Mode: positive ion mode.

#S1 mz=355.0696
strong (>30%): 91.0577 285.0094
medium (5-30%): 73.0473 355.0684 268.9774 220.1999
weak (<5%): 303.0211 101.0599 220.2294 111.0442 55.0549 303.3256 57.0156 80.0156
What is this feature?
Reads as siloxane background ion. Eluted at 2.4 min.

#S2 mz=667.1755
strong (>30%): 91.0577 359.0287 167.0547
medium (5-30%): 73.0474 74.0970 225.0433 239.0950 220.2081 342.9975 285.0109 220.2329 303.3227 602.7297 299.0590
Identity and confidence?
Reads as siloxane background ion. Eluted at 2.6 min.

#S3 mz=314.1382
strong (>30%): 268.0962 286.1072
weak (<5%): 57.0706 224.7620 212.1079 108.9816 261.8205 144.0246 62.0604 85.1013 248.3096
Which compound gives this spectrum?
[M+H]+ of C18H19NO4, probably Coumarin 314, CCOC(=O)c1cc2cc3c4c(c2oc1=O)CCCN4CCC3. Likely class: Coumarins and derivatives. Eluted at 2.6 min.
Annotated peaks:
  57.0706 = C4H9+
  268.0962 = C16H14NO3+ (loss of C2H6O)
  286.1072 = C16H16NO4+ (loss of C2H4)
Ranked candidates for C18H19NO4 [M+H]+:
  Coumarin 314, CCOC(=O)c1cc2cc3c4c(c2oc1=O)CCCN4CCC3 88%
  none of these 12%

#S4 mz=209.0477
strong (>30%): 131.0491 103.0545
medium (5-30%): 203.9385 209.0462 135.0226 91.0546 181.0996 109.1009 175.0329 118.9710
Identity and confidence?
By mass alone: 103.0545 C8H7+, 91.0546 C7H7+. Ranked ion formulas (unconfirmed): C10H10ClN2O+, score 0.31. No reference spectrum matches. Eluted at 2.6 min.

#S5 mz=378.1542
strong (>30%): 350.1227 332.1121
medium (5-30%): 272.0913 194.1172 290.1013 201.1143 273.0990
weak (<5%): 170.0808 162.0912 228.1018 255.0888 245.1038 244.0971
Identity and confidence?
Ion formula probably C19H24NO7+. Eluted at 2.7 min.
Annotated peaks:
  194.1172 = C11H16NO2+ (loss of C8H8O5)
  272.0913 = C15H14NO4+ (loss of C4H10O3)
  332.1121 = C17H18NO6+ (loss of C2H6O)
  350.1227 = C17H20NO7+ (loss of C2H4)

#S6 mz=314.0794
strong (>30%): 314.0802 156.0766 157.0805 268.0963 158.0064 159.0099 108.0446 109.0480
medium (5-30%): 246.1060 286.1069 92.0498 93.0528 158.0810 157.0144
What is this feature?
By mass alone: 156.0766 C6H10N3O2+, 108.0446 C6H6NO+, 92.0498 C6H6N+. No confident formula. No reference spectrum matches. Eluted at 3.0 min.

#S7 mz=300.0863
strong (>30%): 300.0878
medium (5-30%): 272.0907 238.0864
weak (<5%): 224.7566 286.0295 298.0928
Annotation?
Ion formula probably C16H14NO5+. Eluted at 3.1 min.

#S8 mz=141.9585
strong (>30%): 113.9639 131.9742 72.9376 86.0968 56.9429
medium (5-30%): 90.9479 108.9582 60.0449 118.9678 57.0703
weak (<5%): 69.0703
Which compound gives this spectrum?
Reads as inorganic or metal-containing ion. Eluted at 3.1 min.

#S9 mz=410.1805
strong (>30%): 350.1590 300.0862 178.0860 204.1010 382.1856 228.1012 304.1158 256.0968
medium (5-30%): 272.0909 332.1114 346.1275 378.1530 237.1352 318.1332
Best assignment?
Likely formula C20H27NO8 ([M+H]+, ion C20H28NO8+). Eluted at 3.1 min.

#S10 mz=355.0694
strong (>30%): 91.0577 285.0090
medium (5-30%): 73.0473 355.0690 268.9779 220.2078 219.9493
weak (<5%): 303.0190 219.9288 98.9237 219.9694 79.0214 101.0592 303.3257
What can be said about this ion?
Reads as siloxane background ion. Eluted at 3.2 min.

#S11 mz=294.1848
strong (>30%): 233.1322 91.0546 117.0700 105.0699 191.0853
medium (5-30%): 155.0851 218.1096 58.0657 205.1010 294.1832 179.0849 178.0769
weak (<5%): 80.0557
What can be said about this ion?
[M+H]+ of C20H23NO, probably Amitriptylinoxide, C[N+](C)([O-])CCC=C1c2ccccc2CCc2ccccc21. Likely class: Dibenzocycloheptenes. Eluted at 3.4 min.
Annotated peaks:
  58.0657 = C3H8N+ dimethyliminium
  91.0546 = C7H7+ benzyl/tropylium
  105.0699 = C8H9+ (loss of C12H15NO)
  117.0700 = C9H9+ (loss of C11H15NO)
  155.0851 = C12H11+ (loss of C8H13NO)
  179.0849 = C14H11+ (loss of C6H13NO)
  191.0853 = C15H11+ (loss of C5H13NO)
  205.1010 = C16H13+ from *C=C1c2ccccc2CCc2ccccc21
  218.1096 = C17H14+•
  233.1322 = C18H17+ from *CCC=C1c2ccccc2CCc2ccccc21
  294.1832 = C20H24NO+ (precursor)
Ranked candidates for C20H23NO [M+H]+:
  Amitriptylinoxide, C[N+](C)([O-])CCC=C1c2ccccc2CCc2ccccc21 82%
  none of these 18%

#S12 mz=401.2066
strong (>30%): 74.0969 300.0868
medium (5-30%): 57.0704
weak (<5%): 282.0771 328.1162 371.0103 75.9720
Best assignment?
Ranked ion formulas (unconfirmed): C22H29N2O5+, score 0.60. Top candidate: [M+H]+ of C22H28N2O5. If C22H29N2O5+: fragments: 300.0868 C16H14NO5+, 74.0969 C4H12N+, 57.0704 C4H9+. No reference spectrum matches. Eluted at 3.7 min.

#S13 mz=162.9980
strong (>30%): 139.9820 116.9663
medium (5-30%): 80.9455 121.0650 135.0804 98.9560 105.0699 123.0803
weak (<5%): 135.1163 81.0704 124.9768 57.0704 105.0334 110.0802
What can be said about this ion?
Reads as inorganic or metal-containing ion. Eluted at 3.8 min.

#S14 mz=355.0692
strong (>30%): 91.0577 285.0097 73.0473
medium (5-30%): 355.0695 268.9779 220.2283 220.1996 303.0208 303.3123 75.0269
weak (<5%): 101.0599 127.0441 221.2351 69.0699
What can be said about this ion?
Reads as siloxane background ion. Eluted at 4.0 min.

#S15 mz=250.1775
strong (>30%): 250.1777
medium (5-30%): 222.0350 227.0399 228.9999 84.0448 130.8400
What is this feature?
The ion is C13H25NNaO2+. This ion alone may not settle the call. Eluted at 4.2 min.

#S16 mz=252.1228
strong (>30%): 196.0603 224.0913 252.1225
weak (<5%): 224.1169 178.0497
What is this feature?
[M+H]+ of C13H17NO4, probably CCOC(=O)c1cc(C(=O)OCC)c(C)nc1C. Likely class: Pyridines and derivatives. Eluted at 4.2 min.
Annotated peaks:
  196.0603 = C9H10NO4+ (loss of C4H8)
  224.0913 = C11H14NO4+ (loss of C2H4)
  252.1225 = C13H18NO4+ (precursor)
Ranked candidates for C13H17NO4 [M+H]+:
  CCOC(=O)c1cc(C(=O)OCC)c(C)nc1C 73%
  diethyl 2-ethylpyridine-3,5-dicarboxylate, CCOC(=O)c1cnc(CC)c(C(=O)OCC)c1 8%
  none of these 19%

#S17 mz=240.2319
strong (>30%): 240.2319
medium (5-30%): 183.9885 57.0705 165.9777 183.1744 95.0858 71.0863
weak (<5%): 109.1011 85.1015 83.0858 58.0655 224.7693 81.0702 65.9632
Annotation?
Ion formula probably C15H30NO+. Eluted at 4.2 min.
Annotated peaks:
  57.0705 = C4H9+ (loss of C11H21NO)
  58.0655 = C3H8N+ (loss of C12H22O)
  71.0863 = C5H11+ (loss of C10H19NO)
  81.0702 = C6H9+ (loss of C9H21NO)
  83.0858 = C6H11+ (loss of C9H19NO)
  85.1015 = C6H13+ (loss of C9H17NO)
  95.0858 = C7H11+ (loss of C8H19NO)
  109.1011 = C8H13+ (loss of C7H17NO)
  183.1744 = C12H23O+ (loss of C3H7N)
  240.2319 = C15H30NO+ (precursor)

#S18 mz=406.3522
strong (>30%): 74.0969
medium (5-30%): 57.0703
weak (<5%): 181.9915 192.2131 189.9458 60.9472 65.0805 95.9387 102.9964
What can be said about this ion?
Ion formula probably C22H48NO5+. Eluted at 4.5 min.
Annotated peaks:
  57.0703 = C4H9+
  74.0969 = C4H12N+

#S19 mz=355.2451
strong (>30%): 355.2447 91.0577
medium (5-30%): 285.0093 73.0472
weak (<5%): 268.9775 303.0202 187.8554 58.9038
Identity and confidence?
Reads as siloxane background ion. Eluted at 4.5 min.

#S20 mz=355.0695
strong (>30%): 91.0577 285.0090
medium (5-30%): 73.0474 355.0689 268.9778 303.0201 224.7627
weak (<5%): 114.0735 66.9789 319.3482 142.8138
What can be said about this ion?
Reads as siloxane background ion. Eluted at 4.6 min.

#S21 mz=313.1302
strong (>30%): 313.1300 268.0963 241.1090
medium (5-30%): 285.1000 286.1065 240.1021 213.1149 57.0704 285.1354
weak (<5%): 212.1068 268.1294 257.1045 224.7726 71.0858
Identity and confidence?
Losses from the precursor: C2H4 to 285.1000. By mass alone: 57.0704 C4H9+. No confident formula. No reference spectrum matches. Eluted at 4.8 min.

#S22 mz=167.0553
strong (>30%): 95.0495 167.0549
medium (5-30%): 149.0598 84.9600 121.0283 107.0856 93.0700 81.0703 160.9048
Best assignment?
No confident formula. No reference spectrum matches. Eluted at 4.9 min.

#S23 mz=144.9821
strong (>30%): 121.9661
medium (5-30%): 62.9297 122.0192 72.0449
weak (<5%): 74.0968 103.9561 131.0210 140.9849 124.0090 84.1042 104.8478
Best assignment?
Reads as inorganic or metal-containing ion. Eluted at 5.0 min.

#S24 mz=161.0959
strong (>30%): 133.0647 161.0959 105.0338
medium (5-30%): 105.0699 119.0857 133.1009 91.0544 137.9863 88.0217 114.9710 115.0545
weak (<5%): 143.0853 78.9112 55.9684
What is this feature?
The ion is C11H13O+. A better scan would help confirm this. Eluted at 5.1 min.
Annotated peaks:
  91.0544 = C7H7+ (loss of C4H6O)
  105.0338 = C7H5O+ (loss of C4H8)
  105.0699 = C8H9+ (loss of C3H4O)
  115.0545 = C9H7+ (loss of C2H6O)
  119.0857 = C9H11+ (loss of C2H2O)
  133.0647 = C9H9O+ (loss of C2H4)
  133.1009 = C10H13+ (loss of CO)
  143.0853 = C11H11+ (loss of H2O)
  161.0959 = C11H13O+ (precursor)

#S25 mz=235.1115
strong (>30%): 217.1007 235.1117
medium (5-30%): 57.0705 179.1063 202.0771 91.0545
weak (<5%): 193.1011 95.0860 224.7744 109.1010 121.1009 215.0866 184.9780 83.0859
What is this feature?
Likely formula C17H14O ([M+H]+, ion C17H15O+). Eluted at 5.3 min.
Annotated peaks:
  91.0545 = C7H7+ (loss of C10H8O)
  193.1011 = C15H13+ (loss of C2H2O)
  202.0771 = C16H10+•
  217.1007 = C17H13+ (loss of H2O)
  235.1117 = C17H15O+ (precursor)

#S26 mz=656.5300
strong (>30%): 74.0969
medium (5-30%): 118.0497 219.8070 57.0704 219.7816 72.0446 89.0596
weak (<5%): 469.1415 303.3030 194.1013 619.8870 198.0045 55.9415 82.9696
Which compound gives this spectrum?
By mass alone: 118.0497 C4H8NO3+, 89.0596 C4H9O2+, 74.0969 C4H12N+, 72.0446 C3H6NO+. No confident formula. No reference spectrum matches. Eluted at 5.7 min.

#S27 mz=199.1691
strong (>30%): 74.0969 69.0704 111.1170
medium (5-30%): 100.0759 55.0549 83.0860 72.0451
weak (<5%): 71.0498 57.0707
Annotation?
Likely formula C12H22O2 ([M+H]+, ion C12H23O2+). Eluted at 5.8 min.
Annotated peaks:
  55.0549 = C4H7+ (loss of C8H16O2)
  69.0704 = C5H9+ (loss of C7H14O2)
  71.0498 = C4H7O+ (loss of C8H16O)
  83.0860 = C6H11+ (loss of C6H12O2)
  111.1170 = C8H15+ (loss of C4H8O2)

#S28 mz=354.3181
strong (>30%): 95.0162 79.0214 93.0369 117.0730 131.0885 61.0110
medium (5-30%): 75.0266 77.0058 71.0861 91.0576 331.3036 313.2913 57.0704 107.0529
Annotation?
By mass alone: 57.0704 C4H9+. No confident formula. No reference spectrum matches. Eluted at 5.9 min.

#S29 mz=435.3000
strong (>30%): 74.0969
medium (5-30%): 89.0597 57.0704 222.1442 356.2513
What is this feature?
Ranked ion formulas (unconfirmed): C28H39N2O2+, score 0.75. Top candidate: [M+H]+ of C28H38N2O2. If C28H39N2O2+: fragments: 74.0969 C4H12N+, 57.0704 C4H9+. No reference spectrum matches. Eluted at 6.0 min.

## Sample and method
Instrument: Q Exactive HF
Preparation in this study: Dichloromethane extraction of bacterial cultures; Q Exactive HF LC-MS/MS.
Sample: run type: pooled QC
Title: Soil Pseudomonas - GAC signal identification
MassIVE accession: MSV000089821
